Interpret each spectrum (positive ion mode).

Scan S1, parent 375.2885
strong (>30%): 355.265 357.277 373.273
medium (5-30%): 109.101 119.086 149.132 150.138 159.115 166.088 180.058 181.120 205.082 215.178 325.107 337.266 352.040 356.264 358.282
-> Ion formula C24H39O3+; adduct and structure open. This scan alone may not settle the call. tR 4.4 min.

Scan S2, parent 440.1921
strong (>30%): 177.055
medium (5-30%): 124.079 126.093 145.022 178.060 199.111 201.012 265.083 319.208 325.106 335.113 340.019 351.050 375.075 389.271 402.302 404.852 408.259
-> Best ion formula, uncertain: C21H30NO9+. tR 4.1 min.

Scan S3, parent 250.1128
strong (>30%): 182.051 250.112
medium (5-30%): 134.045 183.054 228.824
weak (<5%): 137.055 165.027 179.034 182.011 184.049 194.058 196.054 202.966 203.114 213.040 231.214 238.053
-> Best ion formula, uncertain: C11H16N5S+. This scan alone may not settle the call. tR 3.9 min.

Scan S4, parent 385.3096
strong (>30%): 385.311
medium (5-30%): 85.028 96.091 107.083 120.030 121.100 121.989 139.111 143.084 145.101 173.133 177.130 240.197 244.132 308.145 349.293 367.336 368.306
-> Best ion formula, uncertain: C26H41O2+. This scan alone may not settle the call. tR 4.5 min.

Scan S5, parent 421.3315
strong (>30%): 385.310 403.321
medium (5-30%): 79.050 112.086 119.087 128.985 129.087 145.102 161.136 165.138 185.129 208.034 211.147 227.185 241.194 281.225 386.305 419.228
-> Main product ions: 403.321 C26H43O3+, 385.310 C26H41O2+, 211.147 C16H19+. Ion formula C26H45O4+; adduct and structure open. Some main peaks are unassigned, so the spectrum may be mixed. tR 4.5 min.

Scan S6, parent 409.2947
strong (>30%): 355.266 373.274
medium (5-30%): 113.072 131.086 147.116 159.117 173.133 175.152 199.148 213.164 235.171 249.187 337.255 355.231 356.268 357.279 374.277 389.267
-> Fragments: 373.274 C24H37O3+, 337.255 C24H33O+, 235.171 C15H23O2+, 173.133 C13H17+, 159.117 C12H15+, 131.086 C10H11+. Likely formula C24H40O5 ([M+H]+, ion C24H41O5+). tR 4.4 min.

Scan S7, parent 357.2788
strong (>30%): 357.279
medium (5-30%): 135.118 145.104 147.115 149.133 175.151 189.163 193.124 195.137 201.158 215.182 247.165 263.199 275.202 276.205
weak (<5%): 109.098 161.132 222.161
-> Fragment formulas: 275.202 C18H27O2+, 195.137 C12H19O2+, 193.124 C12H17O2+, 149.133 C11H17+, 135.118 C10H15+. Ion formula C24H37O2+; adduct and structure open. Possibly formed in the source. tR 4.3 min.

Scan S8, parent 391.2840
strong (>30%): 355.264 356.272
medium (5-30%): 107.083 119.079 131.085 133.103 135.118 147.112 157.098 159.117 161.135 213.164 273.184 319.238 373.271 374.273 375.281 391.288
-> Ion formula C24H39O4+; adduct and structure open. Likely class: Steroids and steroid derivatives. This scan alone may not settle the call. tR 4.5 min.

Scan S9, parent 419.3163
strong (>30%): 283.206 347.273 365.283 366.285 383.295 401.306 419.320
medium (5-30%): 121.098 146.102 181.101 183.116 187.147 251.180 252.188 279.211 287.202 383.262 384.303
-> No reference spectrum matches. No formula scored well. Losses from the precursor: H2O to 401.306, 2 H2O to 383.295, 3 H2O to 365.283. tR 4.1 min.

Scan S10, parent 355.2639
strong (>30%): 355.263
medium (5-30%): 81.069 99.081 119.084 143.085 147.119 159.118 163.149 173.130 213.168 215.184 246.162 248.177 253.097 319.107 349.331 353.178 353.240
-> Peaks explained: 163.149 C12H19+, 159.118 C12H15+, 99.081 C6H11O+. Best ion formula, uncertain: C24H35O2+. tR 4.0 min.

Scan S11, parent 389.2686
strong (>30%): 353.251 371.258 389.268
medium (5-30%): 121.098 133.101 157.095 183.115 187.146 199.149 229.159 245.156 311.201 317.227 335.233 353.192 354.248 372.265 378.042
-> Peaks explained: 371.258 C24H35O3+, 199.149 C15H19+. Ion formula C24H37O4+; adduct and structure open. tR 4.1 min.

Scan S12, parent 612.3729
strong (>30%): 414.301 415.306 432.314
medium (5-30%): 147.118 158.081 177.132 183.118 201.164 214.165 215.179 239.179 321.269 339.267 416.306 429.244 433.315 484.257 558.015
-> Assigned ions: 432.314 C26H42NO4+, 414.301 C26H40NO3+, 215.179 C16H23+, 201.164 C15H21+. Best ion formula, uncertain: C32H54NO10+. tR 4.3 min.

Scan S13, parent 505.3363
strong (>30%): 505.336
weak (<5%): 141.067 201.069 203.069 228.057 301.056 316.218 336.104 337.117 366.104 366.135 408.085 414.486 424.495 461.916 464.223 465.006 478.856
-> Best ion formula, uncertain: C24H50NaO9+. This ion alone may not settle the call. tR 4.3 min.

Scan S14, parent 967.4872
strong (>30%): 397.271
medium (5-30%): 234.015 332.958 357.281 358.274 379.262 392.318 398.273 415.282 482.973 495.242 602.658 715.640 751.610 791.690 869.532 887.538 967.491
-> Peaks explained: 887.538 C48H80NaO11S+, 415.282 C24H40NaO4+, 397.271 C24H38NaO3+. Best ion formula, uncertain: C48H80NaO14S2+. tR 4.4 min.

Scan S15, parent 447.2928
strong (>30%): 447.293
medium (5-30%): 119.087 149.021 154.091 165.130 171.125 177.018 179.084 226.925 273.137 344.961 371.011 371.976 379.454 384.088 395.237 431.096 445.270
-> Best ion formula, uncertain: C21H44NaO8+. This ion alone may not settle the call. tR 3.9 min.

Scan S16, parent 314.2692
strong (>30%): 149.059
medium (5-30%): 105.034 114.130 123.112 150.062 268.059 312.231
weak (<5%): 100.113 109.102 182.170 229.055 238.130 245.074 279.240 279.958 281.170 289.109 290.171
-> Ion formula C18H36NO3+; adduct and structure open. tR 4.1 min.

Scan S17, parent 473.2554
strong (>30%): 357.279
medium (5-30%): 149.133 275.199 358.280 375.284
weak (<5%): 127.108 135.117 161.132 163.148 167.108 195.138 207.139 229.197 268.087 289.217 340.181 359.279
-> Ion formula C24H41O7S+; adduct and structure open. This scan alone may not settle the call. tR 4.4 min.

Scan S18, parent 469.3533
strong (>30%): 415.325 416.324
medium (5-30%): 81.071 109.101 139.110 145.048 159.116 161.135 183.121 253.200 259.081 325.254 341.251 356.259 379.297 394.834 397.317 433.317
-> Main product ions: 109.101 C8H13+, 81.071 C6H9+. Best ion formula, uncertain: C27H49O6+. tR 4.2 min.

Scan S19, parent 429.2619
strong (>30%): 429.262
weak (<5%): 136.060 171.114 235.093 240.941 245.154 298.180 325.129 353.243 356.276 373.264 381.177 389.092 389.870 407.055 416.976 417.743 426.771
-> Best ion formula, uncertain: C24H38NaO5+. This scan alone may not settle the call. tR 4.2 min.

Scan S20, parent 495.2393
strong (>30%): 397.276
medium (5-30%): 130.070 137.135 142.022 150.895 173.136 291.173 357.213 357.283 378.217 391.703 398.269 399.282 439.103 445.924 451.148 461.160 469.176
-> Best ion formula, uncertain: C24H40NaO7S+. Some main peaks are unassigned, so the spectrum may be mixed. tR 4.4 min.

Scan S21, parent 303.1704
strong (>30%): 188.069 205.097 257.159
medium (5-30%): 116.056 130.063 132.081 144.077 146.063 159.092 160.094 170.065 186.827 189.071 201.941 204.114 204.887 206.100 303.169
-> Peaks explained: 205.097 C11H13N2O2+, 159.092 C10H11N2+. Likely formula C17H22N2O3 ([M+H]+, ion C17H23N2O3+). Likely class: Carboxylic acids and derivatives. tR 4.1 min.
Possible structures for C17H22N2O3 [M+H]+ (probability): 2-(2-ethylbutanoylamino)-3-(1H-indol-3-yl)propanoic acid, CCC(CC)C(=O)NC(Cc1c[nH]c2ccccc12)C(=O)O, p=0.16 | CC(C)(C)CC(=O)NC(Cc1c[nH]c2ccccc12)C(=O)O, p=0.14 | 3-(1H-indol-3-yl)-2-(4-methylpentanoylamino)propanoic acid, CC(C)CCC(=O)NC(Cc1c[nH]c2ccccc12)C(=O)O (in silico), p=0.05 | 3-(1H-indol-3-yl)-2-(3-methylpentanoylamino)propanoic acid, CCC(C)CC(=O)NC(Cc1c[nH]c2ccccc12)C(=O)O, p=0.05 | 2-(hexanoylamino)-3-(1H-indol-3-yl)propanoic acid, CCCCCC(=O)NC(Cc1c[nH]c2ccccc12)C(=O)O (in silico), p=0.03 | not listed, p=0.57

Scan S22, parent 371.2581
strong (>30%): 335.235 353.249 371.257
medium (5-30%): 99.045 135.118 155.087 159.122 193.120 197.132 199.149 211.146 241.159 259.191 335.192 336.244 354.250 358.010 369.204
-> Fragments: 353.249 C24H33O2+, 197.132 C15H17+. Ion formula C24H35O3+; adduct and structure open. Possibly formed in the source. tR 4.2 min.

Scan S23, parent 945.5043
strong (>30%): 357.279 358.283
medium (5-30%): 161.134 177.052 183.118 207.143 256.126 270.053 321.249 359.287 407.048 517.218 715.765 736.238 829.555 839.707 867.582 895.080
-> Ion formula C48H81O14S2+; adduct and structure open. This scan alone may not settle the call. tR 4.4 min.

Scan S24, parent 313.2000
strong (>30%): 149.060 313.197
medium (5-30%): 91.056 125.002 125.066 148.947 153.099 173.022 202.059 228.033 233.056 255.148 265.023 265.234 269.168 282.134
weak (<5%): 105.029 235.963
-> Best ion formula, uncertain: C17H29O5+. This scan alone may not settle the call. tR 4.0 min.
Possible structures for C17H28O5 [M+H]+ (probability): Arteether, CCOC1OC2OC3(C)CCC4C(C)CCC(C1C)C24OO3, p=0.18 | 7-O-methylkoninginin D, CCCCCCC(O)C1CC(OC)C2=C(O1)C(O)CCC2=O, p=0.03 | not listed, p=0.79

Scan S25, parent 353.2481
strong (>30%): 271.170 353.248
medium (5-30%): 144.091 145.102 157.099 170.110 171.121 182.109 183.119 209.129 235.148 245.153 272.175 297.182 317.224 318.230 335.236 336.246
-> Ion formula C24H33O2+; adduct and structure open. This scan alone may not settle the call. tR 4.2 min.

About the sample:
Organism: Homo sapiens
Instrument: impact
Study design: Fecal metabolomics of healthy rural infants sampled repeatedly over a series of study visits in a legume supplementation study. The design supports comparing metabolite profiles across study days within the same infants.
Sample: extract: ethanol-water (9:1); method: C18 reverse phase, ESI positive, Maxis Impact HD; material: feces; time: day 0; clinical group: healthy
Title: Malawi Legume Study
MassIVE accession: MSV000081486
